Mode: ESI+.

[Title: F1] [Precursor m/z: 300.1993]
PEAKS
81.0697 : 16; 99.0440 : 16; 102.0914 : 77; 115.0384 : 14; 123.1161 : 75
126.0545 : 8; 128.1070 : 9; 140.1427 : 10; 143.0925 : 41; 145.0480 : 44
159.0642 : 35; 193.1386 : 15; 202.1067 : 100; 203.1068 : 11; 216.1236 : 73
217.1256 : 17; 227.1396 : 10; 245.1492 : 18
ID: Reads as magnesium adduct ion (MgC12H31NO4Na+). RT = 0.2 min

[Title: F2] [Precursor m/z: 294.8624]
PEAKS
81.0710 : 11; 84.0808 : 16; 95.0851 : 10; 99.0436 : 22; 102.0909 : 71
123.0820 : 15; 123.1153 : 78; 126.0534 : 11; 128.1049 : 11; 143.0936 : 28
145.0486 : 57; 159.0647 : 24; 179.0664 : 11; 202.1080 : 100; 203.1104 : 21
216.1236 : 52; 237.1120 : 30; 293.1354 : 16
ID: By mass alone: 84.0808 C5H10N+. Possible markers: 84.0808 (lysine or pipecolate immonium). No formula scored well. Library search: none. RT = 2.7 min

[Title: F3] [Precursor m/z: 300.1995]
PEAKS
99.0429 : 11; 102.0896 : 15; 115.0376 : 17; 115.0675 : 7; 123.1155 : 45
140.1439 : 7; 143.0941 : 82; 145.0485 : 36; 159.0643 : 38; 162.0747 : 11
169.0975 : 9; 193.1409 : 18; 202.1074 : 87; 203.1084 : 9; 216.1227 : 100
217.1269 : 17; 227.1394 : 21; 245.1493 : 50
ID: No formula scored well. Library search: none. RT = 2.6 min

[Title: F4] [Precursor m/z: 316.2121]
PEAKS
81.0704 : 8 "C6H9+"; 84.0802 : 10 "C5H10N+"; 95.0833 : 6; 102.0906 : 100 "C5H12NO+"; 103.0930 : 7
105.0332 : 5 "C7H5O+"; 115.0381 : 6 "C5H7O3+"; 123.0801 : 4; 123.1169 : 23 "C9H15+"; 124.1203 : 7
128.1058 : 11 "C7H14NO+"; 149.0587 : 16 "C9H9O2+"; 316.2108 : 20 "precursor"
ID: Likely formula C16H29NO5 ([M+H]+, ion C16H30NO5+). Class: Fatty Acyls. RT = 2.3 min.
Candidates for C16H29NO5 [M+H]+, with the chance of each: COC(=O)CCC(=O)OCCN1C(C)(C)CC(O)CC1(C)C (0.11); CC1(C)CC(OC(=O)CCCC(=O)O)CC(C)(C)N1CCO (in silico) (0.03); COC(=O)CCC(=O)OC1CC(C)(C)N(CCO)C(C)(C)C1 (in silico) (0.03); none of these (0.83)

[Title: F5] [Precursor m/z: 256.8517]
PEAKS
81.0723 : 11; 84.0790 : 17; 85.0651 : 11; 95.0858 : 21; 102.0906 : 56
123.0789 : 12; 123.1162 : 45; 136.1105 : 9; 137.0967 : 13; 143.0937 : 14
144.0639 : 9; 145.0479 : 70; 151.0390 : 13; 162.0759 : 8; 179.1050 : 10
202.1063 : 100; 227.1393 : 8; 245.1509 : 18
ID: No formula scored well. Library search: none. RT = 2.4 min

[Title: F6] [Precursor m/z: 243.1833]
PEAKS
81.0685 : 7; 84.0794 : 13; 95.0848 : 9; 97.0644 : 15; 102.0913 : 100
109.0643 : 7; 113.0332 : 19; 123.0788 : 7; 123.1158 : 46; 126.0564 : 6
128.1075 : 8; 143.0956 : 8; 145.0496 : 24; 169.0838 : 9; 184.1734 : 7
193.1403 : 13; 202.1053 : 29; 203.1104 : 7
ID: By mass alone: 123.1158 C9H15+, 102.0913 C5H12NO+, 95.0848 C7H11+. No formula scored well. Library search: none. RT = 0.3 min

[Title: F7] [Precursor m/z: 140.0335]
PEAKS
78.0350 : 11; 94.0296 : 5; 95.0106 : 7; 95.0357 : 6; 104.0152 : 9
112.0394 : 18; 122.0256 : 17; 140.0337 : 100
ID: Tentative composition C6H6NO3+. A better scan would help confirm this. RT = 0.4 min

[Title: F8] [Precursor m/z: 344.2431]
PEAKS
81.0708 : 11; 84.0809 : 7 "C5H10N+"; 99.0448 : 6; 102.0907 : 14 "C5H12NO+"; 105.0328 : 8 "C7H5O+"
111.0454 : 12; 111.0812 : 6; 115.0729 : 6; 118.0642 : 7 "C8H8N+"; 123.0813 : 13
123.1170 : 21 "C9H15+"; 130.1221 : 100 "C7H16NO+"; 145.0493 : 11 "C6H9O4+"; 151.0767 : 9; 156.1370 : 7 "C9H18NO+"
163.0778 : 13; 167.1060 : 6 "C10H15O2+"; 202.1085 : 12
ID: Tentative composition C18H34NO5+. RT = 2.9 min

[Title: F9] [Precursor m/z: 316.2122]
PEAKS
81.0706 : 6 "C6H9+"; 84.0803 : 9 "C5H10N+"; 85.0651 : 4; 99.0428 : 10 "C5H7O2+"; 102.0909 : 29 "C5H12NO+"
115.0385 : 19 "C5H7O3+"; 123.1165 : 12 "C9H15+"; 126.0551 : 4; 128.1060 : 4; 136.0617 : 14
144.0658 : 7 "C6H10NO3+"; 149.0597 : 4; 159.0648 : 46 "C7H11O4+"; 160.0670 : 4; 176.0911 : 15 "C7H14NO4+"
216.1225 : 100 "C10H18NO4+"; 217.1254 : 12; 316.2127 : 29 "precursor"
ID: [M+H]+ of C16H29NO5; a weak lead is COC(=O)CCC(=O)OCCN1C(C)(C)CC(O)CC1(C)C or something close to it. RT = 0.2 min.
Candidates for C16H29NO5 [M+H]+, with the chance of each: COC(=O)CCC(=O)OCCN1C(C)(C)CC(O)CC1(C)C (0.37); C=C(CC(=O)OC)OOCCN1C(C)(C)CC(O)CC1(C)C (0.06); COC(=O)CCC(=O)OCCN1C(C)(C)CCC(O)C1(C)C (0.03); none of these (0.54)

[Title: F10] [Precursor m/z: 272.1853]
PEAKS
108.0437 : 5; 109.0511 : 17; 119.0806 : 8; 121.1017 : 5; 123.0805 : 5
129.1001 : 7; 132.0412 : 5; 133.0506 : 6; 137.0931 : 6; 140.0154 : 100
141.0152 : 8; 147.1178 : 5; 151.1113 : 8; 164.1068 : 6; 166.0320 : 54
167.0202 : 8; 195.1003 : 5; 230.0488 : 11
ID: Tentative composition C14H26NO4+. The call may need more than this one scan. Some main peaks are unassigned, so the spectrum may be mixed. RT = 2.4 min

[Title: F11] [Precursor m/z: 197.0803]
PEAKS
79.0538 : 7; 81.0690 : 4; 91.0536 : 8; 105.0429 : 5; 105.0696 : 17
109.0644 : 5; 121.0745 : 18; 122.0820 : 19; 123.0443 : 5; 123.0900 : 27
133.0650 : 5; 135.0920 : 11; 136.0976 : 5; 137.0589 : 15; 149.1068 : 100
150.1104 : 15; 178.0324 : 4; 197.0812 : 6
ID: Tentative composition C10H13O4+. Some main peaks are unassigned, so the spectrum may be mixed. RT = 2.6 min

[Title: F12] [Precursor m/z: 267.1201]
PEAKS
105.0699 : 6; 107.0840 : 8; 119.0361 : 8; 121.0652 : 5; 121.1008 : 6
123.0791 : 15; 131.0828 : 5; 136.0606 : 100 "C5H6N5+"; 137.0624 : 12; 137.0958 : 5
149.0950 : 6; 158.1102 : 7; 252.9451 : 5; 267.1184 : 10 "precursor"
ID: Tentative composition C10H15N6O3+. RT = 0.3 min.
Candidates for C10H14N6O3 [M+H]+, with the chance of each: 2-(aminomethyl)-5-(6-aminopurin-9-yl)oxolane-3,4-diol, NCC1OC(n2cnc3c(N)ncnc32)C(O)C1O (0.09); 2'-Amino-2'-deoxyadenosine, Nc1ncnc2c1ncn2C1OC(CO)C(O)C1N (0.06); none of these (0.85)

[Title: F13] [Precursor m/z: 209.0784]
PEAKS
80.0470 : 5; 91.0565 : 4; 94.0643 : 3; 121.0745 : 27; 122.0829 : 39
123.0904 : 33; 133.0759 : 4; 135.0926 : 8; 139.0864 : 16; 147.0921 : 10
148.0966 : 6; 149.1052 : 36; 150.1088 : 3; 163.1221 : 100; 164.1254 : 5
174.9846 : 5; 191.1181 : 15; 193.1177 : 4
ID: By mass alone: 139.0864 C7H11N2O+. No formula scored well. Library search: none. RT = 2.8 min

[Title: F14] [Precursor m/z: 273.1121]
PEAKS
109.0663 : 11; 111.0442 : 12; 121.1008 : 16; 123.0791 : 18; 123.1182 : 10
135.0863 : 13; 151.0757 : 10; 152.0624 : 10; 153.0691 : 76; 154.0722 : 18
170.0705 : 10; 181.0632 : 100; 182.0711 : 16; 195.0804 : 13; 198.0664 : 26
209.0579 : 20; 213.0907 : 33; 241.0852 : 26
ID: Losses from the precursor: CH4O to 241.0852, C2H4O2 to 213.0907. By mass alone: 170.0705 C10H8N3+, 121.1008 C9H13+, 111.0442 C6H7O2+. No formula scored well. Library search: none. RT = 2.8 min

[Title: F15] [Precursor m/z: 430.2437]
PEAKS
84.0805 : 4; 99.0438 : 5 "C5H7O2+"; 102.0908 : 5 "C5H12NO+"; 115.0382 : 13 "C5H7O3+ (*C(=O)CCC(=O)OC)"; 123.1161 : 15 "C9H15+"
159.0647 : 33 "C7H11O4+ (*CCOC(=O)CCC(=O)OC)"; 176.0914 : 4; 216.1228 : 100 "C10H18NO4+"; 217.1257 : 11; 242.1381 : 6 "C12H20NO4+"
430.2427 : 9 "precursor"
ID: Likely COC(=O)CCC(=O)OCCN1C(C)(C)CC(OC(=O)CCC(=O)OC)CC1(C)C (C21H35NO8, [M+H]+). Class: Carboxylic acids and derivatives. RT = 3.0 min.
Candidates for C21H35NO8 [M+H]+, with the chance of each: COC(=O)CCC(=O)OCCN1C(C)(C)CC(OC(=O)CCC(=O)OC)CC1(C)C (0.78); none of these (0.22)

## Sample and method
Organism or sample type: Trichosporiella cerebriformis
Mass spectrometer: impact HD
Preparation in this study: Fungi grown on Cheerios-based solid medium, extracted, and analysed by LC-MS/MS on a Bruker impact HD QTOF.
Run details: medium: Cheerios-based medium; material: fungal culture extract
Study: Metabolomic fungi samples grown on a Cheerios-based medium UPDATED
Keywords: Metabolomic, fungi, Microbes, Cheerios
Accession: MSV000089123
